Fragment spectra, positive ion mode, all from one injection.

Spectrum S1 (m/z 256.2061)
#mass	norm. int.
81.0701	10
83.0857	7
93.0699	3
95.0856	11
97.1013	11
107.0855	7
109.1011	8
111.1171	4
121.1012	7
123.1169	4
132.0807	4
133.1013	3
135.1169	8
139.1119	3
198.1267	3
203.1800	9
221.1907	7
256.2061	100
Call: Tentatively 3,5-diethyl-1-phenyl-2-propyl-2H-pyridine, CCCC1C(CC)=CC(CC)=CN1c1ccccc1 (C18H25N, [M+H]+). Elutes at 10.6 min.
Candidates for C18H25N [M+H]+, with the chance of each: 63% 3,5-diethyl-1-phenyl-2-propyl-2H-pyridine, CCCC1C(CC)=CC(CC)=CN1c1ccccc1 | 4% 4-(3,5-dimethyl-1-adamantyl)aniline, CC12CC3CC(C)(C1)CC(c1ccc(N)cc1)(C3)C2 | 33% other
Fragment ions: 256.2061 = C18H26N+ (precursor) | 203.1800 = C15H23+ | 135.1169 = C10H15+ | 133.1013 = C10H13+ | 132.0807 = C9H10N+ | 123.1169 = C9H15+ | 121.1012 = C9H13+ | 111.1171 = C8H15+ | 109.1011 = C8H13+ | 107.0855 = C8H11+ | 97.1013 = C7H13+ | 95.0856 = C7H11+ | 93.0699 = C7H9+ | 83.0857 = C6H11+ | 81.0701 = C6H9+

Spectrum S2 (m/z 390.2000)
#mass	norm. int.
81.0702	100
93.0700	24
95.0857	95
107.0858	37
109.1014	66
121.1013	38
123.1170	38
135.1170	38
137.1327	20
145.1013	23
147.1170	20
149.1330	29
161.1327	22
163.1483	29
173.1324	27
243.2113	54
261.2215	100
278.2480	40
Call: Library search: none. No confident formula. By mass alone: 173.1324 C13H17+, 163.1483 C12H19+, 161.1327 C12H17+, 149.1330 C11H17+, 147.1170 C11H15+, 145.1013 C11H13+, 137.1327 C10H17+, 135.1170 C10H15+, 123.1170 C9H15+, 121.1013 C9H13+, 109.1014 C8H13+, 107.0858 C8H11+, 95.0857 C7H11+, 93.0700 C7H9+, 81.0702 C6H9+. Elutes at 10.7 min.

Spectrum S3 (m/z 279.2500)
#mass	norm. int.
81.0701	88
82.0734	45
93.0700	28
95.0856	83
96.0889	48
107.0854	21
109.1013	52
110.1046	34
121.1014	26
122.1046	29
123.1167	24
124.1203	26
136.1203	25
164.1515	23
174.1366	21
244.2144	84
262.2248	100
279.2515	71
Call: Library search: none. No confident formula. Elutes at 10.8 min.

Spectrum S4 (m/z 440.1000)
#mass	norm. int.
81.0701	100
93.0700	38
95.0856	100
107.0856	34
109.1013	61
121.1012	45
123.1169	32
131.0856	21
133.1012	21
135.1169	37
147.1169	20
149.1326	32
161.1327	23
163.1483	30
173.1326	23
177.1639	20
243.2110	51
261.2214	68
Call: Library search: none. Formula candidates: C19H27BrN3O2S+ (96% of fragment height). By mass alone: 173.1326 C13H17+, 163.1483 C12H19+, 161.1327 C12H17+, 149.1326 C11H17+, 147.1169 C11H15+, 135.1169 C10H15+, 133.1012 C10H13+, 131.0856 C10H11+, 123.1169 C9H15+, 121.1012 C9H13+, 109.1013 C8H13+, 107.0856 C8H11+, 95.0856 C7H11+, 93.0700 C7H9+, 81.0701 C6H9+. Elutes at 10.9 min.

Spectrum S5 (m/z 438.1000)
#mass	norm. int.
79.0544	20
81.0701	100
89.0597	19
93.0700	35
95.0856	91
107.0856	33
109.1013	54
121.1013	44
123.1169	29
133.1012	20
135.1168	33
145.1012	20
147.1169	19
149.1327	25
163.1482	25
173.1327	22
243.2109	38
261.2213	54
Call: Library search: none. No confident formula. By mass alone: 173.1327 C13H17+, 163.1482 C12H19+, 149.1327 C11H17+, 147.1169 C11H15+, 145.1012 C11H13+, 135.1168 C10H15+, 133.1012 C10H13+, 123.1169 C9H15+, 121.1013 C9H13+, 109.1013 C8H13+, 107.0856 C8H11+, 95.0856 C7H11+, 93.0700 C7H9+, 89.0597 C4H9O2+, 81.0701 C6H9+, 79.0544 C6H7+. Elutes at 10.9 min.

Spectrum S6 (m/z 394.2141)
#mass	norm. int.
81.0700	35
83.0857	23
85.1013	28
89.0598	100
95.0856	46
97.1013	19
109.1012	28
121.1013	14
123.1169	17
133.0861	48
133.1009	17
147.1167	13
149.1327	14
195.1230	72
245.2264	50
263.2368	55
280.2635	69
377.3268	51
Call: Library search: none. No confident formula. By mass alone: 149.1327 C11H17+, 147.1167 C11H15+, 133.1009 C10H13+, 133.0861 C6H13O3+, 123.1169 C9H15+, 121.1013 C9H13+, 109.1012 C8H13+, 97.1013 C7H13+, 95.0856 C7H11+, 89.0598 C4H9O2+, 85.1013 C6H13+, 83.0857 C6H11+, 81.0700 C6H9+. Elutes at 11.0 min.

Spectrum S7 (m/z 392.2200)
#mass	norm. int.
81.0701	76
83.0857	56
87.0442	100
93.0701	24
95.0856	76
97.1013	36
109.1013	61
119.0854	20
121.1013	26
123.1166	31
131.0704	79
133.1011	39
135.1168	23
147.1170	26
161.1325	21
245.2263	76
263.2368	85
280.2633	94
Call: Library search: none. No confident formula. By mass alone: 161.1325 C12H17+, 147.1170 C11H15+, 135.1168 C10H15+, 133.1011 C10H13+, 131.0704 C6H11O3+, 123.1166 C9H15+, 121.1013 C9H13+, 119.0854 C9H11+, 109.1013 C8H13+, 97.1013 C7H13+, 95.0856 C7H11+, 93.0701 C7H9+, 87.0442 C4H7O2+, 83.0857 C6H11+, 81.0701 C6H9+. Elutes at 11.0 min.

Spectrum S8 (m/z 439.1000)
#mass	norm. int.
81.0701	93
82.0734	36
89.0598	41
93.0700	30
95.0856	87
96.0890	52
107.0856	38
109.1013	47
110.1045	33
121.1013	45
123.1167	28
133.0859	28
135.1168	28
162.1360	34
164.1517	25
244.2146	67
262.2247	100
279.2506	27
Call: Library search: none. No confident formula. By mass alone: 135.1168 C10H15+, 133.0859 C6H13O3+, 123.1167 C9H15+, 121.1013 C9H13+, 109.1013 C8H13+, 107.0856 C8H11+, 95.0856 C7H11+, 93.0700 C7H9+, 89.0598 C4H9O2+, 81.0701 C6H9+. Elutes at 11.0 min.

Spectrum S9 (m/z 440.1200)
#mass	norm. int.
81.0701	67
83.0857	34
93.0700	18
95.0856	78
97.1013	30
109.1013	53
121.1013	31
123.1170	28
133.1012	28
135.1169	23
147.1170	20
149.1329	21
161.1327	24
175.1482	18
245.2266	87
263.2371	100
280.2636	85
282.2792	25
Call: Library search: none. No confident formula. By mass alone: 161.1327 C12H17+, 149.1329 C11H17+, 147.1170 C11H15+, 135.1169 C10H15+, 133.1012 C10H13+, 123.1170 C9H15+, 121.1013 C9H13+, 109.1013 C8H13+, 97.1013 C7H13+, 95.0856 C7H11+, 93.0700 C7H9+, 83.0857 C6H11+, 81.0701 C6H9+. Elutes at 11.2 min.

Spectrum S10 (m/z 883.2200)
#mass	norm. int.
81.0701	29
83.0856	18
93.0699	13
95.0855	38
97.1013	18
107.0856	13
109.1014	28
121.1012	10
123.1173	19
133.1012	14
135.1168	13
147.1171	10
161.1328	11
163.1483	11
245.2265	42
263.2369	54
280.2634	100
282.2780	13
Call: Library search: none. No confident formula. By mass alone: 163.1483 C12H19+, 161.1328 C12H17+, 147.1171 C11H15+, 135.1168 C10H15+, 133.1012 C10H13+, 123.1173 C9H15+, 121.1012 C9H13+, 109.1014 C8H13+, 107.0856 C8H11+, 97.1013 C7H13+, 95.0855 C7H11+, 93.0699 C7H9+, 83.0856 C6H11+, 81.0701 C6H9+. Elutes at 11.2 min.

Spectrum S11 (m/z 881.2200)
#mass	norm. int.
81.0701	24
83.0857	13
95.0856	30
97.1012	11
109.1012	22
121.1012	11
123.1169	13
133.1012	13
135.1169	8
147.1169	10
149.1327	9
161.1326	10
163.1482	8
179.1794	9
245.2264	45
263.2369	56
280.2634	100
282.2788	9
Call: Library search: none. No confident formula. By mass alone: 163.1482 C12H19+, 161.1326 C12H17+, 149.1327 C11H17+, 147.1169 C11H15+, 135.1169 C10H15+, 133.1012 C10H13+, 123.1169 C9H15+, 121.1012 C9H13+, 109.1012 C8H13+, 97.1012 C7H13+, 95.0856 C7H11+, 83.0857 C6H11+, 81.0701 C6H9+. Elutes at 11.2 min.

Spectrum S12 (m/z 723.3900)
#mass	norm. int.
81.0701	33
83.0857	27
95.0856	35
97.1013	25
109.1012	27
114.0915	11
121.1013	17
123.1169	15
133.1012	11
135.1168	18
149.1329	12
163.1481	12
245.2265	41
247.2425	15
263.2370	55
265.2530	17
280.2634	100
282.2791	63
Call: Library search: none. Formula candidates: C33H59N2O15+ (100% of fragment height). By mass alone: 163.1481 C12H19+, 149.1329 C11H17+, 135.1168 C10H15+, 133.1012 C10H13+, 123.1169 C9H15+, 121.1013 C9H13+, 114.0915 C6H12NO+, 109.1012 C8H13+, 97.1013 C7H13+, 95.0856 C7H11+, 83.0857 C6H11+, 81.0701 C6H9+. Elutes at 11.2 min.

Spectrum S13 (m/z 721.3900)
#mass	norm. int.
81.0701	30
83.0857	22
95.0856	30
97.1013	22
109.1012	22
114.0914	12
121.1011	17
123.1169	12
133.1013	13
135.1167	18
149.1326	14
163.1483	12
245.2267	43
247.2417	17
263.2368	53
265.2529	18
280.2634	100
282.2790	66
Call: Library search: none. Formula candidates: C37H57N2O12+ (100% of fragment height). By mass alone: 163.1483 C12H19+, 149.1326 C11H17+, 135.1167 C10H15+, 133.1013 C10H13+, 123.1169 C9H15+, 121.1011 C9H13+, 114.0914 C6H12NO+, 109.1012 C8H13+, 97.1013 C7H13+, 95.0856 C7H11+, 83.0857 C6H11+, 81.0701 C6H9+. Elutes at 11.2 min.

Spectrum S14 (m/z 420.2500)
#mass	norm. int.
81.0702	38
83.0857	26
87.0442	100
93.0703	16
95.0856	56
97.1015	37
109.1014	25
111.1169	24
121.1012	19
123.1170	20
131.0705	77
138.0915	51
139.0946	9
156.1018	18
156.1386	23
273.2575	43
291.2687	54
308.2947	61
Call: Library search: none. No confident formula. By mass alone: 156.1386 C9H18NO+, 138.0915 C8H12NO+, 131.0705 C6H11O3+, 123.1170 C9H15+, 121.1012 C9H13+, 111.1169 C8H15+, 109.1014 C8H13+, 97.1015 C7H13+, 95.0856 C7H11+, 93.0703 C7H9+, 87.0442 C4H7O2+, 83.0857 C6H11+, 81.0702 C6H9+. Elutes at 11.4 min.

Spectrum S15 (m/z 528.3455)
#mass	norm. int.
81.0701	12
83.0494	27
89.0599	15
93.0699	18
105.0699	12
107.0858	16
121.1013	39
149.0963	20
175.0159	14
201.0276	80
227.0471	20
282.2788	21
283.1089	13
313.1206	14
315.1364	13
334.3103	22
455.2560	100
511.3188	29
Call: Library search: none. Formula candidates: C28H51NO6P+ (100% of fragment height). If C28H51NO6P+: main product ions: 511.3188 C28H48O6P+, 455.2560 C24H40O6P+, 334.3103 C22H40NO+, 315.1364 C15H24O5P+, 313.1206 C15H22O5P+, 283.1089 C14H20O4P+, 282.2788 C18H36NO+, 227.0471 C10H12O4P+, 175.0159 C6H8O4P+, 149.0963 C10H13O+, 121.1013 C9H13+, 107.0858 C8H11+, 105.0699 C8H9+, 93.0699 C7H9+, 83.0494 C5H7O+, 81.0701 C6H9+. Losses from the precursor: NH3 to 511.3188. Elutes at 11.5 min.

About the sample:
Source given for the study: environmental samples
Acquired on: Q Exactive
Extract: solid-phase extraction (PPL)
Setting: coral reef, Moorea
Material: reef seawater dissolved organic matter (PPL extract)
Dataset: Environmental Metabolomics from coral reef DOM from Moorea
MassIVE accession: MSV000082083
